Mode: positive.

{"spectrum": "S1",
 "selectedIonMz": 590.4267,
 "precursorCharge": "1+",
 "peaks": [[85.1018, 20, "C6H13+"], [87.0447, 15, "C4H7O2+"], [89.0603, 100], [91.0548, 4], [93.0707, 5, "C7H9+"], [95.0862, 4, "C7H11+"], [105.0704, 3], [107.0861, 4], [109.1018, 4], [119.0860, 4, "C9H11+"], [121.0651, 29, "C8H9O+"], [121.1019, 4], [125.0965, 5, "C8H13O+"], [131.0706, 5, "C6H11O3+"], [133.0861, 71], [135.0806, 8, "C9H11O+"], [145.1014, 4], [147.0806, 12, "C10H11O+"], [149.0963, 10, "C10H13O+"], [163.1115, 7, "C11H15O+"], [165.0912, 21, "C10H13O2+"], [177.1124, 17], [191.1067, 4, "C12H15O2+"], [209.1172, 8, "C12H17O3+"], [247.2057, 26, "C17H27O+"], [273.2215, 4], [291.2319, 43, "C19H31O2+"], [335.2590, 6], [447.2569, 7], [573.4001, 15, "C31H57O9+ loss of NH3"], [590.4355, 6]]}
Annotation: Tentatively CCCCCCCCCc1ccc(OCCOCCOCCOCCOCCOCCOCCOCCO)cc1 or a related isomer (C31H56O9, [M+NH4]+). Likely class: Phenol ethers. (p = 0.52). Eluted at 10.6 min.
Ranked candidates for C31H56O9 [M+NH4]+: CCCCCCCCCc1ccc(OCCOCCOCCOCCOCCOCCOCCOCCO)cc1 0.30; CCCCCCC(C)(C)c1ccc(OCCOCCOCCOCCOCCOCCOCCOCCO)cc1 0.20; not listed 0.50

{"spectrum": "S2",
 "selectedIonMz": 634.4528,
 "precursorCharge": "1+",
 "peaks": [[79.0549, 15, "C6H7+"], [81.0703, 9, "C6H9+"], [83.0861, 19, "C6H11+"], [85.1020, 8, "C6H13+"], [89.0603, 34, "C4H9O2+"], [91.0548, 7, "C7H7+"], [93.0707, 11, "C7H9+"], [95.0499, 7, "C6H7O+"], [95.0860, 6, "C7H11+"], [97.0654, 11, "C6H9O+"], [97.1017, 38, "C7H13+"], [105.0704, 8, "C8H9+"], [107.0860, 29, "C8H11+"], [111.0809, 43, "C7H11O+"], [119.0165, 9], [121.0652, 10, "C8H9O+"], [125.0602, 11, "C7H9O2+"], [125.0964, 66, "C8H13O+"], [133.0861, 20, "C6H13O3+"], [135.0807, 26, "C9H11O+"], [139.0756, 8, "C8H11O2+"], [143.0705, 39, "C7H11O3+"], [147.0807, 7, "C10H11O+"], [153.0912, 16, "C9H13O2+"], [157.0865, 11, "C8H13O3+"], [165.0913, 8, "C10H13O2+"], [175.0969, 10, "C8H15O4+"], [184.0737, 14, "C9H12O4+•"], [189.1123, 11, "C9H17O4+"], [203.1278, 42, "C10H19O4+"], [227.1280, 8, "C12H19O4+"], [291.2318, 10], [415.2330, 100], [429.2490, 28], [443.2643, 60], [585.3301, 21]]}
Annotation: Ion C33H64NO10+, likely [M+NH4]+ of C33H60O10; structure open. (p = 0.90). Eluted at 10.7 min.

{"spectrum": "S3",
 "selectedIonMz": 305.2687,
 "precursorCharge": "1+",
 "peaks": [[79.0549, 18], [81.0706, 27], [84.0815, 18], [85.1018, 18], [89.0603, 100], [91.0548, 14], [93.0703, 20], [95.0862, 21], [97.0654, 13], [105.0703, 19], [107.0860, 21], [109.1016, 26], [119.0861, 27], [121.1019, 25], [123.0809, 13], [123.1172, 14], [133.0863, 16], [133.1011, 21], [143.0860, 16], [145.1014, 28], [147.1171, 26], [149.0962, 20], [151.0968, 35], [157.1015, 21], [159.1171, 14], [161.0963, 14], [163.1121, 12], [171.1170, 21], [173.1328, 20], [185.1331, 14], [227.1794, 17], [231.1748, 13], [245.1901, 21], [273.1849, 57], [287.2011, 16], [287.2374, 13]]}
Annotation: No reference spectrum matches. Formula: undetermined. Fragments with one fitting formula: 151.0968 C6H15O4+, 133.0863 C6H13O3+, 105.0703 C8H9+, 97.0654 C6H9O+, 95.0862 C7H11+, 93.0703 C7H9+, 91.0548 C7H7+, 89.0603 C4H9O2+, 85.1018 C6H13+, 84.0815 C5H10N+, 81.0706 C6H9+, 79.0549 C6H7+. Often a marker: 133.0863 (polyethylene glycol unit), 89.0603 (polyethylene glycol unit), 84.0815 (lysine or pipecolate immonium); isomers are possible. Eluted at 10.7 min.

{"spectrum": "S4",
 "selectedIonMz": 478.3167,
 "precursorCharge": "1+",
 "peaks": [[79.0549, 14, "C6H7+"], [81.0705, 32, "C6H9+"], [93.0704, 19, "C7H9+"], [95.0499, 15, "C6H7O+"], [95.0860, 26, "C7H11+"], [99.0446, 15, "C5H7O2+"], [105.0704, 37, "C8H9+"], [107.0859, 28, "C8H11+"], [109.0653, 19, "C7H9O+"], [109.1016, 23, "C8H13+"], [119.0856, 23, "C9H11+"], [121.1015, 19, "C9H13+"], [123.1171, 11, "C9H15+"], [131.0859, 15, "C10H11+"], [133.1011, 24, "C10H13+"], [135.0806, 14, "C9H11O+"], [135.1171, 13, "C10H15+"], [143.0863, 13, "C11H11+"], [144.1021, 48], [145.1017, 13, "C11H13+"], [147.1171, 19, "C11H15+"], [149.0965, 12, "C10H13O+"], [151.1124, 14, "C10H15O+"], [159.1170, 17, "C12H15+"], [161.0964, 14, "C11H13O+"], [163.1118, 14, "C11H15O+"], [171.1173, 17, "C13H15+"], [173.1333, 14, "C13H17+"], [183.1174, 13, "C14H15+"], [199.1118, 18, "C14H15O+"], [209.0811, 19, "C11H13O4+"], [254.1160, 49, "C13H18O5+•"], [351.2339, 24, "C24H31O2+"], [369.2433, 37, "C24H33O3+"], [429.2634, 18], [442.3528, 100]]}
Annotation: Tentative composition C27H44NO6+. (p = 0.88). Eluted at 10.7 min.

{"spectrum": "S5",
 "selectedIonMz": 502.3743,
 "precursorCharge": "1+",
 "peaks": [[81.0707, 9, "C6H9+"], [85.1018, 22, "C6H13+"], [87.0447, 8, "C4H7O2+"], [89.0603, 100], [91.0549, 6, "C7H7+"], [93.0704, 14, "C7H9+"], [95.0499, 5, "C6H7O+"], [95.0861, 10, "C7H11+"], [105.0705, 6, "C8H9+"], [107.0861, 8, "C8H11+"], [109.1017, 7, "C8H13+"], [119.0859, 7, "C9H11+"], [121.0651, 64, "C8H9O+"], [121.1015, 7, "C9H13+"], [131.0861, 5, "C10H11+"], [133.0862, 70], [135.0805, 11, "C9H11O+"], [135.1172, 5, "C10H15+"], [145.1015, 5, "C11H13+"], [147.0808, 15, "C10H11O+"], [147.1171, 6, "C11H15+"], [149.0961, 13, "C10H13O+"], [161.0968, 5, "C11H13O+"], [163.1126, 9, "C11H15O+"], [165.0912, 45, "C10H13O2+"], [177.1125, 16], [191.1067, 5, "C12H15O2+"], [209.1174, 18, "C12H17O3+"], [233.1546, 6, "C15H21O2+"], [247.2062, 22, "C17H27O+"], [271.1547, 5, "C14H23O5+"], [291.2320, 44], [313.2737, 9], [335.2589, 5], [359.2067, 49, "C18H31O7+"], [485.3482, 25, "C27H49O7+ loss of NH3"]]}
Annotation: Tentatively CCCCCCCCCc1ccc(OCCOCCOCCOCCOCCOCCO)cc1 or a related isomer (C27H48O7, [M+NH4]+). Likely class: Benzene and substituted derivatives. (p = 0.51). Eluted at 10.7 min.
Ranked candidates for C27H48O7 [M+NH4]+: CCCCCCC(C)(C)c1ccc(OCCOCCOCCOCCOCCOCCO)cc1 0.21; CCCCCCCCCc1ccc(OCCOCCOCCOCCOCCOCCO)cc1 0.14; not listed 0.65

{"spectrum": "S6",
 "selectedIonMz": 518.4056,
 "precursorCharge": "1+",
 "peaks": [[86.0971, 4], [104.1075, 96, "C5H14NO+"], [132.1021, 18, "C6H14NO2+"], [518.4056, 100, "C28H56NO7+ (precursor)"]]}
Annotation: Tentatively LDGCC 18:0, CCCCCCCCCCCCCCCCCC(=O)OCC(O)COC(OCC[N+](C)(C)C)C(=O)[O-] or a related isomer (C28H55NO7, [M+H]+). (p = 0.61). Eluted at 10.7 min.
Ranked candidates for C28H55NO7 [M+H]+: LDGCC 18:0, CCCCCCCCCCCCCCCCCC(=O)OCC(O)COC(OCC[N+](C)(C)C)C(=O)[O-] 0.61; not listed 0.39

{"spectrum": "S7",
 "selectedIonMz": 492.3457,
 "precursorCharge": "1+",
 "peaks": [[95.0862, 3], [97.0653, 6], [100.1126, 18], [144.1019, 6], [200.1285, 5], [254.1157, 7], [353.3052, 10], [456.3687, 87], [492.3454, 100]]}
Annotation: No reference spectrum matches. Formula: undetermined. Fragments with one fitting formula: 100.1126 C6H14N+, 97.0653 C6H9O+. Eluted at 10.7 min.

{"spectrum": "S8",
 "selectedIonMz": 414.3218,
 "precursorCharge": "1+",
 "peaks": [[81.0706, 4, "C6H9+"], [85.1019, 7, "C6H13+"], [89.0603, 21], [93.0706, 7, "C7H9+"], [95.0862, 3], [99.0446, 15, "C5H7O2+"], [109.1017, 3], [113.0060, 100], [121.0651, 35, "C8H9O+"], [133.0861, 11], [138.0009, 7], [147.0806, 4], [165.0912, 20, "C10H13O2+"], [182.1542, 4, "C11H20NO+"], [198.1316, 4], [209.1162, 6], [242.1566, 4], [268.1371, 14], [271.1541, 42, "C14H23O5+"], [397.2897, 17]]}
Annotation: Ion C23H44NO5+, likely [M+NH4]+ of C23H40O5; structure open. (p = 0.99). Eluted at 10.7 min.

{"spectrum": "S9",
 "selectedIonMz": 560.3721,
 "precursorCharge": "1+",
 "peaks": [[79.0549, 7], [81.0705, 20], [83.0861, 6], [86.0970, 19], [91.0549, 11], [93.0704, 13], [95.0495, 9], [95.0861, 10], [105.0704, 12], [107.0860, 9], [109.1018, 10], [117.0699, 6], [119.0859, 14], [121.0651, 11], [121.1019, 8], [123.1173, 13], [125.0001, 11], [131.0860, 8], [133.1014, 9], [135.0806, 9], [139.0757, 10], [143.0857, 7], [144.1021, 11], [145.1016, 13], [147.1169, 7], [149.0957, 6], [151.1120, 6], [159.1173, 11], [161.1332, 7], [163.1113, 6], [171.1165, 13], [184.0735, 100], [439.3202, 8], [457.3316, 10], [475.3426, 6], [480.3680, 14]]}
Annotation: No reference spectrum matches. Formula: undetermined. Fragments with one fitting formula: 161.1332 C12H17+, 159.1173 C12H15+, 151.1120 C10H15O+, 147.1169 C11H15+, 145.1016 C11H13+, 144.1021 C7H14NO2+, 143.0857 C11H11+, 135.0806 C9H11O+, 133.1014 C10H13+, 131.0860 C10H11+, 123.1173 C9H15+, 121.1019 C9H13+, 121.0651 C8H9O+, 119.0859 C9H11+, 117.0699 C9H9+, 109.1018 C8H13+, 107.0860 C8H11+, 105.0704 C8H9+, 95.0861 C7H11+, 95.0495 C6H7O+, 93.0704 C7H9+, 91.0549 C7H7+, 86.0970 C5H12N+, 83.0861 C6H11+, 81.0705 C6H9+, 79.0549 C6H7+. Eluted at 10.7 min.

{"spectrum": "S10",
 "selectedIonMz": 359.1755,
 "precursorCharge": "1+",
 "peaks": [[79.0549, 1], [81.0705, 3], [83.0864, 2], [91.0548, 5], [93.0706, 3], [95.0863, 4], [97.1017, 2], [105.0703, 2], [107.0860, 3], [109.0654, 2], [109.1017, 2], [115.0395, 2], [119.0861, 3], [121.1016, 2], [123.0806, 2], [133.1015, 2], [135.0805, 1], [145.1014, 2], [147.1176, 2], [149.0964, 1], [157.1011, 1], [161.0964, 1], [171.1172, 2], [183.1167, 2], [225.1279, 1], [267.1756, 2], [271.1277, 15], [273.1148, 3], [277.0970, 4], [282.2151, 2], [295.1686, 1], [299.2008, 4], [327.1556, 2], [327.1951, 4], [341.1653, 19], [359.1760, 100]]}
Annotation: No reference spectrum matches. Formula: undetermined. Neutral losses: H2O to 341.1653. Fragments with one fitting formula: 171.1172 C13H15+, 149.0964 C10H13O+, 147.1176 C11H15+, 145.1014 C11H13+, 135.0805 C9H11O+, 133.1015 C10H13+, 123.0806 C8H11O+, 121.1016 C9H13+, 119.0861 C9H11+, 115.0395 C5H7O3+, 109.1017 C8H13+, 109.0654 C7H9O+, 107.0860 C8H11+, 105.0703 C8H9+, 97.1017 C7H13+, 95.0863 C7H11+, 93.0706 C7H9+, 91.0548 C7H7+, 81.0705 C6H9+, 79.0549 C6H7+. Often a marker: 91.0548 (benzyl or tropylium); isomers are possible. Eluted at 10.7 min.

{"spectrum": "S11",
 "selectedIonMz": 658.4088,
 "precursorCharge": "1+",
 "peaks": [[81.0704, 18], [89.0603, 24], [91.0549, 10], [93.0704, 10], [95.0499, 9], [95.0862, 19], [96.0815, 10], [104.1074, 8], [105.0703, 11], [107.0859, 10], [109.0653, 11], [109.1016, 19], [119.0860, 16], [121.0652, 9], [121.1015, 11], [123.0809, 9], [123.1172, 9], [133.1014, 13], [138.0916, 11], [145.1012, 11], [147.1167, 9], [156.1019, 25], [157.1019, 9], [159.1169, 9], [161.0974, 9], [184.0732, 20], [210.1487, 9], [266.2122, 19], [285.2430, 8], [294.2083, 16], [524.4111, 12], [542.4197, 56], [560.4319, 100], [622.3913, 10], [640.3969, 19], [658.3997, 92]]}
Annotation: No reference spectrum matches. Formula: undetermined. Fragments with one fitting formula: 159.1169 C12H15+, 157.1019 C12H13+, 145.1012 C11H13+, 138.0916 C8H12NO+, 133.1014 C10H13+, 123.1172 C9H15+, 123.0809 C8H11O+, 121.1015 C9H13+, 121.0652 C8H9O+, 119.0860 C9H11+, 109.1016 C8H13+, 109.0653 C7H9O+, 107.0859 C8H11+, 105.0703 C8H9+, 104.1074 C5H14NO+, 96.0815 C6H10N+, 95.0862 C7H11+, 95.0499 C6H7O+, 93.0704 C7H9+, 91.0549 C7H7+, 89.0603 C4H9O2+, 81.0704 C6H9+. Often a marker: 89.0603 (polyethylene glycol unit); isomers are possible. Eluted at 10.7 min.

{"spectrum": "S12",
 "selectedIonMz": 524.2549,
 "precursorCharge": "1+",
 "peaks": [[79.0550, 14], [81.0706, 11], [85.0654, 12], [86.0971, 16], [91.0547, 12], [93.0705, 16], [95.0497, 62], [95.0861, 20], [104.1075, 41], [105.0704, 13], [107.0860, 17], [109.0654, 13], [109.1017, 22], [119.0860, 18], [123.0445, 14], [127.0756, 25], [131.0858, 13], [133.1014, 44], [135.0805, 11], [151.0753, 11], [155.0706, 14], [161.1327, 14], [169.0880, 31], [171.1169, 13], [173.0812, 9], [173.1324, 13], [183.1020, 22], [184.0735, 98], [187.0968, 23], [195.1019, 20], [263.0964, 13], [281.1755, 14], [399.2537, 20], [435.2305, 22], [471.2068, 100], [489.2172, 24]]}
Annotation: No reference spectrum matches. Formula: undetermined. Fragments with one fitting formula: 173.0812 C8H13O4+, 171.1169 C13H15+, 161.1327 C12H17+, 155.0706 C8H11O3+, 135.0805 C9H11O+, 133.1014 C10H13+, 131.0858 C10H11+, 127.0756 C7H11O2+, 123.0445 C7H7O2+, 119.0860 C9H11+, 109.1017 C8H13+, 109.0654 C7H9O+, 107.0860 C8H11+, 105.0704 C8H9+, 104.1075 C5H14NO+, 95.0861 C7H11+, 95.0497 C6H7O+, 93.0705 C7H9+, 91.0547 C7H7+, 86.0971 C5H12N+, 85.0654 C5H9O+, 81.0706 C6H9+, 79.0550 C6H7+. Often a marker: 104.1075 (choline); isomers are possible. Eluted at 10.7 min.

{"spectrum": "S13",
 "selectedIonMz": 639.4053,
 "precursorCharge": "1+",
 "peaks": [[93.0705, 5, "C7H9+"], [95.0497, 5, "C6H7O+"], [105.0703, 7, "C8H9+"], [107.0861, 5, "C8H11+"], [119.0858, 7, "C9H11+"], [121.0652, 4], [121.1015, 19, "C9H13+"], [123.0806, 3], [131.0858, 4], [133.1014, 4], [143.0858, 4], [145.1014, 5, "C11H13+"], [147.0808, 4, "C10H11O+"], [149.0963, 100, "C10H13O+"], [157.1012, 6, "C12H13+"], [159.0810, 4, "C11H11O+"], [159.1173, 3], [165.0916, 8, "C10H13O2+"], [169.1014, 4, "C13H13+"], [171.1172, 6, "C13H15+"], [173.0964, 5, "C12H13O+"], [185.0962, 6, "C13H13O+"], [203.1434, 7, "C14H19O+"], [207.1174, 3], [209.1331, 3], [215.1433, 37, "C15H19O+"], [221.1531, 10], [223.1122, 14, "C16H15O+"], [249.1282, 4, "C18H17O+"], [255.1753, 8, "C18H23O+"], [281.1900, 12, "C20H25O+"], [307.2065, 4], [345.2233, 6, "C25H29O+"], [481.2957, 4, "C30H41O5+"], [547.3425, 8, "C35H47O5+ loss of C7H8"], [639.4085, 11, "C42H55O5+ (precursor)"]]}
Annotation: Tentative composition C42H55O5+. (p = 0.58). Eluted at 10.8 min.

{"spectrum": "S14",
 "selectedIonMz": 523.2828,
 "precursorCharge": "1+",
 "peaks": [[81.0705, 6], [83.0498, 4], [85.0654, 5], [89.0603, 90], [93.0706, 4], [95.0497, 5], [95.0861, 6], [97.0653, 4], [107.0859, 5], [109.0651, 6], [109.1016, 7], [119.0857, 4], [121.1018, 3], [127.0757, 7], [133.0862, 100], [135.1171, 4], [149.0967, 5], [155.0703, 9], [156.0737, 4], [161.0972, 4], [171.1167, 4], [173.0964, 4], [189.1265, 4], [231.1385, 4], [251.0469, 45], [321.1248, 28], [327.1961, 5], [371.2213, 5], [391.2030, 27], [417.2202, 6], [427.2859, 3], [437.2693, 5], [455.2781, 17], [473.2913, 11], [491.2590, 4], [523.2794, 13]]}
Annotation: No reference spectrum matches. Formula: undetermined. Fragments with one fitting formula: 149.0967 C10H13O+, 133.0862 C6H13O3+, 127.0757 C7H11O2+, 109.1016 C8H13+, 109.0651 C7H9O+, 107.0859 C8H11+, 95.0861 C7H11+, 89.0603 C4H9O2+, 85.0654 C5H9O+, 81.0705 C6H9+. Often a marker: 133.0862 (polyethylene glycol unit), 89.0603 (polyethylene glycol unit); isomers are possible. Eluted at 10.8 min.

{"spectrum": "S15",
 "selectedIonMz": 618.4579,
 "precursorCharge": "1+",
 "peaks": [[79.0550, 11, "C6H7+"], [81.0706, 19, "C6H9+"], [87.0446, 43, "C4H7O2+"], [89.0604, 20], [93.0706, 19, "C7H9+"], [95.0863, 22, "C7H11+"], [104.1075, 26], [107.0861, 14, "C8H11+"], [109.0654, 8, "C7H9O+"], [109.1020, 19, "C8H13+"], [115.0394, 100, "C5H7O3+"], [121.0652, 23, "C8H9O+"], [121.1016, 11, "C9H13+"], [131.0708, 9, "C6H11O3+"], [133.0648, 9, "C9H9O+"], [133.0864, 18], [133.1015, 11, "C10H13+"], [135.0810, 8, "C9H11O+"], [147.0805, 13, "C10H11O+"], [149.0967, 10, "C10H13O+"], [159.1178, 16, "C12H15+"], [160.1338, 17, "C8H18NO2+"], [161.0957, 12, "C11H13O+"], [163.1126, 13, "C11H15O+"], [165.0912, 11, "C10H13O2+"], [185.1335, 8, "C14H17+"], [192.1233, 15, "C8H18NO4+"], [205.1230, 8, "C13H17O2+"], [233.1902, 34, "C16H25O+"], [269.1756, 13, "C15H25O4+"], [277.2179, 20, "C18H29O2+"], [355.2117, 11], [427.3058, 14, "C24H43O6+"], [467.3371, 9], [486.3797, 17, "C27H52NO6+"], [586.4312, 79]]}
Annotation: Composition C33H64NO9+; not identified further. A better scan would help confirm this. (p = 0.95). Eluted at 10.8 min.

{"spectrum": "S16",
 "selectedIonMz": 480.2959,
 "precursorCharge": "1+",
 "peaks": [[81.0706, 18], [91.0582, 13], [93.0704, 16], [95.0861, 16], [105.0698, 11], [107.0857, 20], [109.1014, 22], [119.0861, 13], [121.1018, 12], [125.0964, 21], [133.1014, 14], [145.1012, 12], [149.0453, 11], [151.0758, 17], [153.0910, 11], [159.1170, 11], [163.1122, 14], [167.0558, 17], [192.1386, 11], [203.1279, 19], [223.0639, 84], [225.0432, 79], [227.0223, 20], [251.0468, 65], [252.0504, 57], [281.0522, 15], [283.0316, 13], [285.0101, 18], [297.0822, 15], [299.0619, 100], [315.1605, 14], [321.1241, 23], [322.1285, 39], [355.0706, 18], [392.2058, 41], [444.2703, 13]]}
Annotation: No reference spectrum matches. Formula: undetermined. Fragments with one fitting formula: 163.1122 C11H15O+, 159.1170 C12H15+, 151.0758 C9H11O2+, 149.0453 C5H9O5+, 145.1012 C11H13+, 133.1014 C10H13+, 125.0964 C8H13O+, 121.1018 C9H13+, 119.0861 C9H11+, 109.1014 C8H13+, 107.0857 C8H11+, 105.0698 C8H9+, 95.0861 C7H11+, 93.0704 C7H9+, 81.0706 C6H9+. Eluted at 10.8 min.

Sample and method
Source given for the study: environmental samples
Instrument: Q Exactive
Sample metadata: setting: California Current Ecosystem, open ocean; material: seawater dissolved organic matter; extract: solid-phase extraction, PPL cartridge
Data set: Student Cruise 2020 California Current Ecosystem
Keywords: DOM, Ocean, CCE
